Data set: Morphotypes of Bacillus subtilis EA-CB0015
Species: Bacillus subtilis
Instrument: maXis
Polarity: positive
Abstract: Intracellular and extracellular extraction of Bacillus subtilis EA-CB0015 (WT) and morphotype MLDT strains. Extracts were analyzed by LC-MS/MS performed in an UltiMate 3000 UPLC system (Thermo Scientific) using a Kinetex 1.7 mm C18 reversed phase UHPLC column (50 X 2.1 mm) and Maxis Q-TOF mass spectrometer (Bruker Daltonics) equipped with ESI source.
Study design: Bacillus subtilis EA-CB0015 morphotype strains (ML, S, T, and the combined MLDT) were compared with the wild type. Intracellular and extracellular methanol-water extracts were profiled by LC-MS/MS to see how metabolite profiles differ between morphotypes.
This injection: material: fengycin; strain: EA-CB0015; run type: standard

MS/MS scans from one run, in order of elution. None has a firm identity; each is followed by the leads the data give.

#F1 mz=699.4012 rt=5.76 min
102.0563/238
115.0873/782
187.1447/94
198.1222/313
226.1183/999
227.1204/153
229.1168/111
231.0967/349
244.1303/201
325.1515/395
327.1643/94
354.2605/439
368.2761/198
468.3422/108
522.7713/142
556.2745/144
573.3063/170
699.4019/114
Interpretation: Small ions: 115.0873 C5H11N2O+, 102.0563 C4H8NO2+.

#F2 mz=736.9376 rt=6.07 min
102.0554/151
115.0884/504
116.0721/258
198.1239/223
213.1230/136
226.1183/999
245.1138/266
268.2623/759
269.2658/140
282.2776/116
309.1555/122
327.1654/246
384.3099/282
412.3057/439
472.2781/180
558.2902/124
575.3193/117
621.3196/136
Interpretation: Small ions: 116.0721 C5H10NO2+, 115.0884 C5H11N2O+, 102.0554 C4H8NO2+.

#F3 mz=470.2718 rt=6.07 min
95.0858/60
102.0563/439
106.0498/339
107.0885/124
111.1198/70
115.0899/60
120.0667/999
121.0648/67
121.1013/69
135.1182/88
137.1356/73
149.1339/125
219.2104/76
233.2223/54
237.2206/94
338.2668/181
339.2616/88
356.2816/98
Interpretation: Small ions: 149.1339 C11H17+, 135.1182 C10H15+, 121.1013 C9H13+, 106.0498 C3H8NO3+, 102.0563 C4H8NO2+, 95.0858 C7H11+.

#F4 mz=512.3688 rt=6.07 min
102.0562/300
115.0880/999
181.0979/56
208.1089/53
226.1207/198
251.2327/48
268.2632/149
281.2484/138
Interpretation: Tentative composition C27H50N3O6+.
Peaks:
  102.0562 = C4H8NO2+
  115.0880 = C5H11N2O+
  181.0979 = C9H13N2O2+
  208.1089 = C10H14N3O2+
  268.2632 = C17H34NO+
  281.2484 = C18H33O2+

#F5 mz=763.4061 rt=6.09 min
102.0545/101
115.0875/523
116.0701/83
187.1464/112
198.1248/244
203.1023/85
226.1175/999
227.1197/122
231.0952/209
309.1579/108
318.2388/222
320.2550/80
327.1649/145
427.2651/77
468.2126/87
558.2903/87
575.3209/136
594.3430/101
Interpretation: Small ions: 116.0701 C5H10NO2+, 115.0875 C5H11N2O+, 102.0545 C4H8NO2+.

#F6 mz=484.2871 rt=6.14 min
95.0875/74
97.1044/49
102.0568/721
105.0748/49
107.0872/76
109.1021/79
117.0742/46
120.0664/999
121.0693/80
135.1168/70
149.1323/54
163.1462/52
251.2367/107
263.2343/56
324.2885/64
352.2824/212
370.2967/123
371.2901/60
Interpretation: Tentative composition C23H43NNaO8+. This ion alone may not settle the call.
Peaks:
  107.0872 = C8H11+
  109.1021 = C8H13+
  120.0664 = C4H10NO3+
  135.1168 = C10H15+
  149.1323 = C11H17+
  263.2343 = C16H32NaO+

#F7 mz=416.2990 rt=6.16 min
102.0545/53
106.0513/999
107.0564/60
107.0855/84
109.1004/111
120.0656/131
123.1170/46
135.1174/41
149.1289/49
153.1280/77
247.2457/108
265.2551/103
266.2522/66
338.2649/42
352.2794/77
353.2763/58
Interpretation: Tentative composition C22H42NO6+.
Peaks:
  102.0545 = C4H8NO2+
  106.0513 = C3H8NO3+
  107.0855 = C8H11+
  109.1004 = C8H13+
  120.0656 = C4H10NO3+
  123.1170 = C9H15+
  135.1174 = C10H15+
  153.1280 = C10H17O+
  265.2551 = C18H33O+ (C4H9NO5 lost)

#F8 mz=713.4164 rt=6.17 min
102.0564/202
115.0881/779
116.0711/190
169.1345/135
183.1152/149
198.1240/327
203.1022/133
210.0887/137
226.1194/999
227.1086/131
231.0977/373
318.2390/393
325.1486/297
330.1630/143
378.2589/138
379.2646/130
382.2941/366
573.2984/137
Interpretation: Small ions: 116.0711 C5H10NO2+, 115.0881 C5H11N2O+, 102.0564 C4H8NO2+.

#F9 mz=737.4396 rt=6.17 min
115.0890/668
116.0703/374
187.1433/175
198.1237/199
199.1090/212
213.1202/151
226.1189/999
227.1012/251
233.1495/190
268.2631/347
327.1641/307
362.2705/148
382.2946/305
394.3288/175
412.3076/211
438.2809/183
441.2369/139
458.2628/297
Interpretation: Small ions: 116.0703 C5H10NO2+.

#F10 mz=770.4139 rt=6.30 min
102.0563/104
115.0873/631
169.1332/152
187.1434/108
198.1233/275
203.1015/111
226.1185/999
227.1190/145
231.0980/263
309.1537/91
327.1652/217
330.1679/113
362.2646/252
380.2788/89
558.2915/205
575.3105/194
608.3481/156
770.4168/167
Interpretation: Small ions: 115.0873 C5H11N2O+, 102.0563 C4H8NO2+.

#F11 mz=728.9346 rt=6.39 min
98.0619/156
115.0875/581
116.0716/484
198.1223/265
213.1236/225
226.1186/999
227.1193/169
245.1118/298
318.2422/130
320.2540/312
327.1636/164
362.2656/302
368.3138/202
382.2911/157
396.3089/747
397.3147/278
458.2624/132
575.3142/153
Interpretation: Small ions: 116.0716 C5H10NO2+, 115.0875 C5H11N2O+.

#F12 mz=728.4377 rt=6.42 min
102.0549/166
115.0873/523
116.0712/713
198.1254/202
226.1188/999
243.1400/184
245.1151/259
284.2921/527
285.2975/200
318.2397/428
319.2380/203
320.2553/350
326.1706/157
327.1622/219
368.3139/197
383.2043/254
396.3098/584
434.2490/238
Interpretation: Small ions: 116.0712 C5H10NO2+, 115.0873 C5H11N2O+, 102.0549 C4H8NO2+.

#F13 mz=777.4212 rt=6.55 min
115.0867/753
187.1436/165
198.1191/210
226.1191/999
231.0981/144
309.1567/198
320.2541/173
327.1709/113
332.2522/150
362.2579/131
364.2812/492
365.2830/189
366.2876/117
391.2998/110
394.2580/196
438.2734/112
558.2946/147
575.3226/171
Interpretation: Small ions: 115.0867 C5H11N2O+.

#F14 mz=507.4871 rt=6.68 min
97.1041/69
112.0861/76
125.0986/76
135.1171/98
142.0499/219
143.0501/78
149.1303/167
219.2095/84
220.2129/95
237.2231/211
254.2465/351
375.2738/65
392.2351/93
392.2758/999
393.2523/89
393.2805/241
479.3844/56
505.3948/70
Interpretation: Tentative composition C32H63N2O2+. This scan alone may not settle the call. Some main peaks are unassigned, so the spectrum may be mixed.

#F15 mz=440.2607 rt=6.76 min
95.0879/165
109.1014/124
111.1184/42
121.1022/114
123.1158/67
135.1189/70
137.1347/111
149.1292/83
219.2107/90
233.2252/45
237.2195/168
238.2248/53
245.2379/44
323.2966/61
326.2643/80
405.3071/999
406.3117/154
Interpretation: Small ions: 121.1022 C9H13+, 109.1014 C8H13+.

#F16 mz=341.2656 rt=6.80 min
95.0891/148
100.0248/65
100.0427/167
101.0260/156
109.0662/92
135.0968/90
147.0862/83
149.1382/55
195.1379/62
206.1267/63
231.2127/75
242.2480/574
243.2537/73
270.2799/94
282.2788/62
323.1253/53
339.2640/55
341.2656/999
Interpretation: Small ions: 109.0662 C7H9O+.

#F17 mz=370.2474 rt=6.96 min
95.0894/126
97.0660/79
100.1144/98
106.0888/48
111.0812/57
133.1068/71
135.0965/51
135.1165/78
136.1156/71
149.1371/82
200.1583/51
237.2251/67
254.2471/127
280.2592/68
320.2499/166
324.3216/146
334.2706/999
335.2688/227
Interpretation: Mass differences fit HCl to 334.2706. Small ions: 97.0660 C6H9O+.

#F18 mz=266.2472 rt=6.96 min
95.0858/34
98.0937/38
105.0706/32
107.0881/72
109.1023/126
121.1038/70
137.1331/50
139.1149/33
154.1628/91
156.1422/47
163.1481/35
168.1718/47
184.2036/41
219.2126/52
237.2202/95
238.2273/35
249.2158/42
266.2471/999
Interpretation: Tentative composition C17H32NO+.

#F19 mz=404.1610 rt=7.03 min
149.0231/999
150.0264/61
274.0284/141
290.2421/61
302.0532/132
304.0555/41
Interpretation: Tentative composition C22H27ClNO4+.
Peaks:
  149.0231 = C8H5O3+
  274.0284 = C14H9ClNO3+ (C8H18O lost)

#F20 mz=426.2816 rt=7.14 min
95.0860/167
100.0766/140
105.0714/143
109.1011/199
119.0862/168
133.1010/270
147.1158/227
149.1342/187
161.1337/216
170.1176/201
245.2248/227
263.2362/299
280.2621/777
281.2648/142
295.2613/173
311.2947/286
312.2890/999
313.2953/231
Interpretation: Small ions: 161.1337 C12H17+, 149.1342 C11H17+, 119.0862 C9H11+, 95.0860 C7H11+.

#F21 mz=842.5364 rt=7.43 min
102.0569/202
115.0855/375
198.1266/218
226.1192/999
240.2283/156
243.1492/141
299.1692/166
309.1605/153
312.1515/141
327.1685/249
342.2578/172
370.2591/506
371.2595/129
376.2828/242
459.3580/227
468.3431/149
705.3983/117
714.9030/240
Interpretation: Small ions: 115.0855 C5H11N2O+.

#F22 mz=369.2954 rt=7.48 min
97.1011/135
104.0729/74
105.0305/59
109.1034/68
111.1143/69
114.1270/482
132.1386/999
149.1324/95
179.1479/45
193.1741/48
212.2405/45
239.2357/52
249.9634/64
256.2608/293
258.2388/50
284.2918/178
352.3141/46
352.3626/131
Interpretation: Small ions: 132.1386 C7H18NO+, 114.1270 C7H16N+, 97.1011 C7H13+.

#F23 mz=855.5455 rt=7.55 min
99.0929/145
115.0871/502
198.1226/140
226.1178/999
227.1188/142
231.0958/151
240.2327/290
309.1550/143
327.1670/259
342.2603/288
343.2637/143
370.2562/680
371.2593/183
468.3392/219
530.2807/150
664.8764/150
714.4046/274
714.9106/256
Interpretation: Small ions: 115.0871 C5H11N2O+, 99.0929 C5H11N2+.

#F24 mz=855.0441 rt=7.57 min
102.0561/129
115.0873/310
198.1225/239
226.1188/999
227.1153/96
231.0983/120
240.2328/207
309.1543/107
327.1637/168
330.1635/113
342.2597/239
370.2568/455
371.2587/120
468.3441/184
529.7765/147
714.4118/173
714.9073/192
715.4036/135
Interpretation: Small ions: 115.0873 C5H11N2O+, 102.0561 C4H8NO2+.

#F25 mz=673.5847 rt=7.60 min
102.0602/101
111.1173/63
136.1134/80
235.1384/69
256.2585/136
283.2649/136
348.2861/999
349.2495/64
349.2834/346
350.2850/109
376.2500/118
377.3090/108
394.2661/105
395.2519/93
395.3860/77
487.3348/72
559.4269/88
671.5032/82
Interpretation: Small ions: 136.1134 C9H14N+, 111.1173 C8H15+.
